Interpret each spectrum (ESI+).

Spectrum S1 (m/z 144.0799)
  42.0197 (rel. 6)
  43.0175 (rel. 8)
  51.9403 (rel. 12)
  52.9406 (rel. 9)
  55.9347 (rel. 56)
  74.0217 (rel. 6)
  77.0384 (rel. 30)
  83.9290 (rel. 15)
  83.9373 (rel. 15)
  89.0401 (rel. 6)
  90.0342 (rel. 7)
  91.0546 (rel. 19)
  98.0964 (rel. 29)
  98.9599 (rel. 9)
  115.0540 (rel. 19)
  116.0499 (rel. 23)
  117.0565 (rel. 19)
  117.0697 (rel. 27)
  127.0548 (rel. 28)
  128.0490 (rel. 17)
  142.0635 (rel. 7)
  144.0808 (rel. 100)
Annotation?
Best ion formula, uncertain: C10H10N+. Confidence 0.53.
Peak formulas, by exact mass: 144.0808: C10H10N+ (precursor); 128.0490: C9H6N+; 127.0548: C10H7+; 117.0697: C9H9+; 117.0565: C8H7N+•; 116.0499: C8H6N+; 115.0540: C9H7+; 91.0546: C7H7+; 90.0342: C6H4N+; 77.0384: C6H5+

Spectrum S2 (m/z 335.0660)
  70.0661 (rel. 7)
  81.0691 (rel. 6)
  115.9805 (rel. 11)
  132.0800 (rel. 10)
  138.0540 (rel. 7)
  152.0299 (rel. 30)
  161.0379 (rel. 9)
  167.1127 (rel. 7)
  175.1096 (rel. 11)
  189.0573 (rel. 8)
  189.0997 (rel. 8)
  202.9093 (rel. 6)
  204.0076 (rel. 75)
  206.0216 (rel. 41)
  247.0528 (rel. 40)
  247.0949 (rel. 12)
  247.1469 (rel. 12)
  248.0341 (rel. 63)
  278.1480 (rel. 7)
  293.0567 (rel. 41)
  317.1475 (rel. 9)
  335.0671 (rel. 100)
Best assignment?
[M+Na]+ of C13H16N2O5S; best candidate, uncertain: Acetaminophen mercapturate, CC(=O)Nc1ccc(O)c(SCC(NC(C)=O)C(=O)O)c1. Confidence 0.68.
Chance of each structure for C13H16N2O5S [M+Na]+: Acetaminophen mercapturate, CC(=O)Nc1ccc(O)c(SCC(NC(C)=O)C(=O)O)c1, p=68%; not listed, p=32%
Peak formulas, by exact mass: 335.0671: C13H16N2NaO5S+ (precursor); 293.0567: C11H14N2NaO4S+; 248.0341: C10H11NNaO3S+; 247.0949: C12H16NaO4+; 247.0528: C12H11N2O2S+; 204.0076: C8H7NNaO2S+; 189.0997: C9H14N2NaO+; 189.0573: C8H13O3S+; 175.1096: C10H16NaO+; 152.0299: C8H8OS+•; 138.0540: C7H8NO2+; 132.0800: C9H10N+; 115.9805: C3H2NO2S+; 81.0691: C6H9+; 70.0661: C4H8N+

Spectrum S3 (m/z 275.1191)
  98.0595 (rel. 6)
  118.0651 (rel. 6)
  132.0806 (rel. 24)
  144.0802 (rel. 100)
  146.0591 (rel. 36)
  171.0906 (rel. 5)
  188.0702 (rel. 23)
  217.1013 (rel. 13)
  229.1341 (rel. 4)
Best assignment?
Fragments with one fitting formula: 144.0802 C10H10N+, 132.0806 C9H10N+, 118.0651 C8H8N+. No formula scored well. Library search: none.

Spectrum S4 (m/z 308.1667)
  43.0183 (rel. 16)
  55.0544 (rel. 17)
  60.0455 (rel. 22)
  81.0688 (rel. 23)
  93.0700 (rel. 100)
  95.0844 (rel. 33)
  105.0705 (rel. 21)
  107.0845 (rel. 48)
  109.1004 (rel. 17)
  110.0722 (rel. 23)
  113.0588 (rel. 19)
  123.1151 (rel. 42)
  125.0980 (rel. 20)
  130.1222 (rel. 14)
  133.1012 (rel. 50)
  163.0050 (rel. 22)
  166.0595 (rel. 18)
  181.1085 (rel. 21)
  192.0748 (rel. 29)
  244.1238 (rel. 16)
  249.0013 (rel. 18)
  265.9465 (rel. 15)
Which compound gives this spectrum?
Fragments with one fitting formula: 133.1012 C10H13+, 105.0705 C8H9+, 93.0700 C7H9+, 60.0455 C2H6NO+, 55.0544 C4H7+, 43.0183 C2H3O+. Formula candidates: C20H22NO2+ (score 0.24, explains 71%). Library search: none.

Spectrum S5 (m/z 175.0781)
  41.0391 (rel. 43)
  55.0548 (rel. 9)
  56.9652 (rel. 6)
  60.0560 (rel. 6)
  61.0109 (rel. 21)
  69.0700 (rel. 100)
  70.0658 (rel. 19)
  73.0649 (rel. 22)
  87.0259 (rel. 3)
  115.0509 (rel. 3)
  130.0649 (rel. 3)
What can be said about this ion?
Fragments with one fitting formula: 69.0700 C5H9+, 55.0548 C4H7+, 41.0391 C3H5+. No formula scored well. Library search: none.

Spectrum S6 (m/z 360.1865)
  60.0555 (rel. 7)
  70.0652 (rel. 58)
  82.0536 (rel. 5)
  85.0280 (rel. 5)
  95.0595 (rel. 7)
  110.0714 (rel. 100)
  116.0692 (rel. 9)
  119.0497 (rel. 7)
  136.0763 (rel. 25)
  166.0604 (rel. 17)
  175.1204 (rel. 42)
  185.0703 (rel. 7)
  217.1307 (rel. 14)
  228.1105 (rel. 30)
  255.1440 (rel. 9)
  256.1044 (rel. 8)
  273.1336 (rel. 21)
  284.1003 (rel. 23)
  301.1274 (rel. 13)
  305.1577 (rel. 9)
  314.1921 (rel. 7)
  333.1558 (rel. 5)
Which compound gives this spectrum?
Fragments with one fitting formula: 136.0763 C8H10NO+, 116.0692 C5H10NO2+, 85.0280 C4H5O2+, 70.0652 C4H8N+. Commonly read as 136.0763 (tyrosine immonium), 70.0652 (proline immonium), though other structures fit. No formula scored well. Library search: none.

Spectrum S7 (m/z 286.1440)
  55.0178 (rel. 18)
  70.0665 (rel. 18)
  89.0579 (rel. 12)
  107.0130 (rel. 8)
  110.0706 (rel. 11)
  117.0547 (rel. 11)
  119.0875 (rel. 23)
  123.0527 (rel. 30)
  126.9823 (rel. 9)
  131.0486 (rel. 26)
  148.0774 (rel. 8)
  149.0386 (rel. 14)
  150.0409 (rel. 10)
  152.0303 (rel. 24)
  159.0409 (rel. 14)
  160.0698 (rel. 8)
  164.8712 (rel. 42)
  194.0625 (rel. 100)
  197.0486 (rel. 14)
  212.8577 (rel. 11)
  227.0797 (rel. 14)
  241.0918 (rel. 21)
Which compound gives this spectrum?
Best ion formula, uncertain: C17H20NO3+. Much of the strong signal is not assigned to this ion.

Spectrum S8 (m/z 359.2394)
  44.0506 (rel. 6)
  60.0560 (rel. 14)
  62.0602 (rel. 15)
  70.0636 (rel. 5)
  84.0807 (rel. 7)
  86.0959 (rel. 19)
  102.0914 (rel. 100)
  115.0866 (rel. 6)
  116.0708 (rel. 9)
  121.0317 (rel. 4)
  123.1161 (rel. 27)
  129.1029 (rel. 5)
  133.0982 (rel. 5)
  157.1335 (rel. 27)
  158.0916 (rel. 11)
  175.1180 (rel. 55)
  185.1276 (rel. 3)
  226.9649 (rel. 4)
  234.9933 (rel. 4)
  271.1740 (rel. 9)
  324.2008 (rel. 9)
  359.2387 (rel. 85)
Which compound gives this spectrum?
Tentatively alanylisoleucylarginine, CCC(C)C(NC(=O)C(C)N)C(=O)NC(CCCN=C(N)N)C(=O)O or a related isomer (C15H30N6O4, [M+H]+). Likely class: Polypeptides. Confidence 0.50.
Chance of each structure for C15H30N6O4 [M+H]+: alanylisoleucylarginine, CCC(C)C(NC(=O)C(C)N)C(=O)NC(CCCN=C(N)N)C(=O)O, p=17%; alanylleucylarginine, CC(C)CC(NC(=O)C(C)N)C(=O)NC(CCCN=C(N)N)C(=O)O, p=8%; not listed, p=75%
Peak formulas, by exact mass: 359.2387: C15H31N6O4+ (precursor); 324.2008: C15H26N5O3+; 271.1740: C12H23N4O3+; 175.1180: C6H15N4O2+; 158.0916: C6H12N3O2+; 157.1335: C8H17N2O+; 129.1029: C6H13N2O+; 123.1161: C9H15+; 116.0708: C5H10NO2+; 115.0866: C5H11N2O+; 102.0914: C5H12NO+; 86.0959: C5H12N+; 84.0807: C5H10N+; 62.0602: C2H8NO+; 44.0506: C2H6N+

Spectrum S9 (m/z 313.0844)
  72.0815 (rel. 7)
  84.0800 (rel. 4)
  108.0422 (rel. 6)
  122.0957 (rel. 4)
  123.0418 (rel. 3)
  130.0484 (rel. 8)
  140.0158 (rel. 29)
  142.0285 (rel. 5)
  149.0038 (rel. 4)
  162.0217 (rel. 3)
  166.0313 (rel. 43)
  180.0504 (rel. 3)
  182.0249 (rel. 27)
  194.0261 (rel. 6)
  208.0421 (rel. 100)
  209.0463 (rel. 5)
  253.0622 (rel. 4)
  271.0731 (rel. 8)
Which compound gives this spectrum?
[M+H]+ of C13H16N2O5S, probably Acetaminophen mercapturate, CC(=O)Nc1ccc(O)c(SCC(NC(C)=O)C(=O)O)c1. Likely class: Carboxylic acids and derivatives. Confidence 0.73.
Chance of each structure for C13H16N2O5S [M+H]+: Acetaminophen mercapturate, CC(=O)Nc1ccc(O)c(SCC(NC(C)=O)C(=O)O)c1, p=73%; not listed, p=27%
Peak formulas, by exact mass: 271.0731: C11H15N2O4S+; 208.0421: C10H10NO2S+; 194.0261: C9H8NO2S+; 166.0313: C8H8NOS+; 140.0158: C6H6NOS+; 130.0484: C5H8NO3+ (*CC(NC(C)=O)C(=O)O); 72.0815: C4H10N+

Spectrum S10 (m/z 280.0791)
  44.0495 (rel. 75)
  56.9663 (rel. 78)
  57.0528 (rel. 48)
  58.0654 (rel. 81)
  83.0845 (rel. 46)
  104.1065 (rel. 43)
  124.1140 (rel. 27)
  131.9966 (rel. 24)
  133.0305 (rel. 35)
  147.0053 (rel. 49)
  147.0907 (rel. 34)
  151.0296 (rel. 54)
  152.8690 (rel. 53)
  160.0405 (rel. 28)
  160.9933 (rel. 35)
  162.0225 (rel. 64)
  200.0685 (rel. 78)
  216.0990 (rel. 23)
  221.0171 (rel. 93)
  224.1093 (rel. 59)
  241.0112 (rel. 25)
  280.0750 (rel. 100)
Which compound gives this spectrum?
Fragments with one fitting formula: 83.0845 C6H11+, 58.0654 C3H8N+, 44.0495 C2H6N+. No formula scored well. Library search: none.

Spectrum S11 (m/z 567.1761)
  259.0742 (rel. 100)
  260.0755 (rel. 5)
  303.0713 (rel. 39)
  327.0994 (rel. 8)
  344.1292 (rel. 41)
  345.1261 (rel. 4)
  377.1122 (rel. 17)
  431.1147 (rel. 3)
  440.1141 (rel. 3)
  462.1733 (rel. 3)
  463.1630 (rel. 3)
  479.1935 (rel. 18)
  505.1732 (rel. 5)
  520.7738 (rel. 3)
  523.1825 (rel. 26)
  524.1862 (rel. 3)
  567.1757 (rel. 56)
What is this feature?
Mass differences fit CO2 to 523.1825. Formula candidates: C32H27N2O8+ (score 0.23, explains 89%); C24H31N4O10S+ (score 0.19, explains 92%). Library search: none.

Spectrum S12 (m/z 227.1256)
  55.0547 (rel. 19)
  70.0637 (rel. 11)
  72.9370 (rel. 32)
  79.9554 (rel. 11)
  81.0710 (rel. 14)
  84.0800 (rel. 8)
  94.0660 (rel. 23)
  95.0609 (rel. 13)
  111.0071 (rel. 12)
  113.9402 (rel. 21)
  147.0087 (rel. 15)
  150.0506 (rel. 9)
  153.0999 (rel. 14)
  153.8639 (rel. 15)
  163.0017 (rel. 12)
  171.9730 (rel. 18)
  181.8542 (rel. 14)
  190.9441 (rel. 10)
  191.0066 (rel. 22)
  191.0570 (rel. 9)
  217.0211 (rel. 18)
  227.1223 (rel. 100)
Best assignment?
Fragments with one fitting formula: 111.0071 C5H3O3+, 95.0609 C5H7N2+, 94.0660 C6H8N+, 84.0800 C5H10N+, 55.0547 C4H7+. Commonly read as 84.0800 (lysine or pipecolate immonium), though other structures fit. No formula scored well. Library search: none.

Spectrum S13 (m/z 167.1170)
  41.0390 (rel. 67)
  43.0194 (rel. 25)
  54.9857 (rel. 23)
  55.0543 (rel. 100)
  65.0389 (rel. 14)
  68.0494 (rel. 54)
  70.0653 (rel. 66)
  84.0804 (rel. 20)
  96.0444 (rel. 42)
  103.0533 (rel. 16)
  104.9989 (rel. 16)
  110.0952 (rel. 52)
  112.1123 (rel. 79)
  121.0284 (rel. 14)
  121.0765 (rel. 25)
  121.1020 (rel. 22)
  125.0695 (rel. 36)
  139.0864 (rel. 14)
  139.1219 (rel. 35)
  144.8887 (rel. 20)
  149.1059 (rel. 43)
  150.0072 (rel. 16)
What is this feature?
Best ion formula, uncertain: C9H15N2O+. Confidence 0.68.
Peak formulas, by exact mass: 149.1059: C9H13N2+; 139.1219: C8H15N2+; 139.0864: C7H11N2O+; 125.0695: C6H9N2O+; 121.0765: C7H9N2+; 112.1123: C7H14N+; 110.0952: C7H12N+; 103.0533: C8H7+; 96.0444: C5H6NO+; 84.0804: C5H10N+; 70.0653: C4H8N+; 68.0494: C4H6N+; 65.0389: C5H5+; 55.0543: C4H7+; 41.0390: C3H5+

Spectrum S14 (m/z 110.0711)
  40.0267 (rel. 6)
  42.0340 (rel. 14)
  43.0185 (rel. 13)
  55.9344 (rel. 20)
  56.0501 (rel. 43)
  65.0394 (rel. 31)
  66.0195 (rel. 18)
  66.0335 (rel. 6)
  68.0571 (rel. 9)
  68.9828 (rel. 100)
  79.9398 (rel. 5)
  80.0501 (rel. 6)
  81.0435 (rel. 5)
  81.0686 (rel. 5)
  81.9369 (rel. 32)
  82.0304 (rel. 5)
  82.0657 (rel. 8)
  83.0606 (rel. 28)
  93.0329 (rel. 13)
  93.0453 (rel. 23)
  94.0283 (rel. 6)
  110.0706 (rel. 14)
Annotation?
The ion is C5H8N3+. May be an in-source fragment. Much of the strong signal is not assigned to this ion.

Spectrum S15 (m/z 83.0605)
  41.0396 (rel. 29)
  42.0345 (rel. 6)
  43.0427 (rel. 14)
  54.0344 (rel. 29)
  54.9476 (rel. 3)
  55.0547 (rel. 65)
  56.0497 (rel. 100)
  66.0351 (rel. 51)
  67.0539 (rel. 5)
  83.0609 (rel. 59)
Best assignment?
Likely formula C4H6N2 ([M+H]+, ion C4H7N2+). Confidence 0.82.
Chance of each structure for C4H6N2 [M+H]+: Fomepizole, Cc1cn[nH]c1, p=33%; not listed, p=67%
Peak formulas, by exact mass: 83.0609: C4H7N2+ (precursor); 56.0497: C3H6N+; 54.0344: C3H4N+; 42.0345: C2H4N+; 41.0396: C3H5+

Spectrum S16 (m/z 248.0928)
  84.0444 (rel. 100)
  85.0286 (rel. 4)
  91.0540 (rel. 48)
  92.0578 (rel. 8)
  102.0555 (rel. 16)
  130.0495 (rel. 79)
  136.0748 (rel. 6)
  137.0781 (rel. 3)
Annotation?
Tentatively N-Phenylacetylglutamic acid, O=C(O)CCC(NC(=O)Cc1ccccc1)C(=O)O or a related isomer (C13H15NO5, [M+H-H2O]+). Likely class: Carboxylic acids and derivatives. Confidence 0.62.
Chance of each structure for C13H15NO5 [M+H-H2O]+: N-Phenylacetylglutamic acid, O=C(O)CCC(NC(=O)Cc1ccccc1)C(=O)O, p=44%; not listed, p=56%
Peak formulas, by exact mass: 136.0748: C8H10NO+; 130.0495: C5H8NO3+; 102.0555: C4H8NO2+; 91.0540: C7H7+; 84.0444: C4H6NO+

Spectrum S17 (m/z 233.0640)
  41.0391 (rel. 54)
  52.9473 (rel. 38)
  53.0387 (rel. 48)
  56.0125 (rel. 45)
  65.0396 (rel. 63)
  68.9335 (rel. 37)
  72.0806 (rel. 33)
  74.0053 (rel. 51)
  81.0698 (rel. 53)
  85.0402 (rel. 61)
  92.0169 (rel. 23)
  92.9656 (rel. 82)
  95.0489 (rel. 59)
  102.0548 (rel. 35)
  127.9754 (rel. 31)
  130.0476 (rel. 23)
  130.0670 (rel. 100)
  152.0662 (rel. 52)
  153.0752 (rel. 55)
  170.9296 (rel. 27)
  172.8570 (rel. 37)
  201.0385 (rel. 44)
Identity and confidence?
Mass differences fit CH4O to 201.0385. Fragments with one fitting formula: 102.0548 C4H8NO2+, 85.0402 C3H5N2O+, 81.0698 C6H9+, 65.0396 C5H5+, 56.0125 C2H2NO+, 53.0387 C4H5+, 41.0391 C3H5+. No formula scored well. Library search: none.

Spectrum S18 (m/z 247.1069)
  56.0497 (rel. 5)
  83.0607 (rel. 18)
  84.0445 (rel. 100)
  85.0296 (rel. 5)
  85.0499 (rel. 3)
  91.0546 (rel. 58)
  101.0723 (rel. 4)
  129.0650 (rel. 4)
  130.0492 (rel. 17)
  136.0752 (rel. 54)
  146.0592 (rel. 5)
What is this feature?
[M+H-H2O]+ of C13H16N2O4, probably Phenylacetylglutamine, NC(=O)CCC(NC(=O)Cc1ccccc1)C(=O)O. Likely class: Carboxylic acids and derivatives. Confidence 0.88.
Chance of each structure: Phenylacetylglutamine, NC(=O)CCC(NC(=O)Cc1ccccc1)C(=O)O as [M+H-H2O]+, p=88%; Antineoplaston A10, O=C1CCC(NC(=O)Cc2ccccc2)C(=O)N1 as [M+H]+, p=7%; not listed, p=5%
Peak formulas, by exact mass: 146.0592: C9H8NO+; 136.0752: C8H10NO+ (*NC(=O)Cc1ccccc1); 130.0492: C5H8NO3+ (*C(CCC(N)=O)C(=O)O); 91.0546: C7H7+ benzyl/tropylium; 84.0445: C4H6NO+; 83.0607: C4H7N2+; 56.0497: C3H6N+

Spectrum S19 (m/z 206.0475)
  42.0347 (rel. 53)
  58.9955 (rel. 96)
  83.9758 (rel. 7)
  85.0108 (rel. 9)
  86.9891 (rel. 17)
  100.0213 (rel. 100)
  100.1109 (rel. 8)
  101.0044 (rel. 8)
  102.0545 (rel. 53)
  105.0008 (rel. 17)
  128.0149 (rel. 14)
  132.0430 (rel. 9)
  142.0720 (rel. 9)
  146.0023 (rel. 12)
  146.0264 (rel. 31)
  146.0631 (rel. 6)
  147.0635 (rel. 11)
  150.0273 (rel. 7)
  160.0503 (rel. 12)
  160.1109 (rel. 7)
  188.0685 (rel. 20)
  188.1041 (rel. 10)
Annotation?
Likely formula C7H11NO4S ([M+H]+, ion C7H12NO4S+). Likely class: Carboxylic acids and derivatives. Confidence 0.84.
Chance of each structure for C7H11NO4S [M+H]+: Dacisteine, CC(=O)NC(CSC(C)=O)C(=O)O, p=26%; not listed, p=74%
Peak formulas, by exact mass: 146.0264: C5H8NO2S+; 105.0008: C3H5O2S+; 102.0545: C4H8NO2+; 101.0044: C4H5OS+; 100.0213: C4H6NS+; 86.9891: C3H3OS+; 85.0108: C4H5S+; 58.9955: C2H3S+; 42.0347: C2H4N+

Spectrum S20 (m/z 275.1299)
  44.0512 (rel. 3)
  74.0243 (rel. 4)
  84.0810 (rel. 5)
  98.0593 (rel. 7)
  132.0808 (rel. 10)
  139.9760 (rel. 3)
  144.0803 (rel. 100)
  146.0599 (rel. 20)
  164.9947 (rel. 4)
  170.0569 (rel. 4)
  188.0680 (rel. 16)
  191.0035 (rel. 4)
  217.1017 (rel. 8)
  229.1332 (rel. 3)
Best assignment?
Fragments with one fitting formula: 144.0803 C10H10N+, 132.0808 C9H10N+, 84.0810 C5H10N+. No formula scored well. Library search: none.

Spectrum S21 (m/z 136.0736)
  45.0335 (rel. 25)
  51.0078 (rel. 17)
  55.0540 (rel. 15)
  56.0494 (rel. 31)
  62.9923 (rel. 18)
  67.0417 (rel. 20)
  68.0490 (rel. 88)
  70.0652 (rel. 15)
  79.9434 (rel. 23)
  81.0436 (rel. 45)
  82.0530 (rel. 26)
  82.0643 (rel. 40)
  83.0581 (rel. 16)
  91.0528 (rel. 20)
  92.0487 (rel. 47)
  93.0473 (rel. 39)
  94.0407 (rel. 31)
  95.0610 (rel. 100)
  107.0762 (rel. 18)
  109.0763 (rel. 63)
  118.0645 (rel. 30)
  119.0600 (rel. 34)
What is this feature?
Mass differences fit CH3NO to 91.0528. Fragments with one fitting formula: 118.0645 C8H8N+, 95.0610 C5H7N2+, 70.0652 C4H8N+, 68.0490 C4H6N+, 56.0494 C3H6N+, 55.0540 C4H7+, 45.0335 C2H5O+. Commonly read as 70.0652 (proline immonium), though other structures fit. No formula scored well. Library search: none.

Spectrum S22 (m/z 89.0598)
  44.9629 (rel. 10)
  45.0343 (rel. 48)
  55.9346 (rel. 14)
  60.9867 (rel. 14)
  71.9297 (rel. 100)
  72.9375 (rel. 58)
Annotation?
Likely formula C4H8O2 ([M+H]+, ion C4H9O2+). Much of the strong signal is not assigned to this ion.

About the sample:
Organism: Homo sapiens
MS platform: 6545 Q-TOF LC/MS
Project: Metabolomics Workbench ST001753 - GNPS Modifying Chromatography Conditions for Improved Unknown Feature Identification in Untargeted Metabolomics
Keywords: GNPS
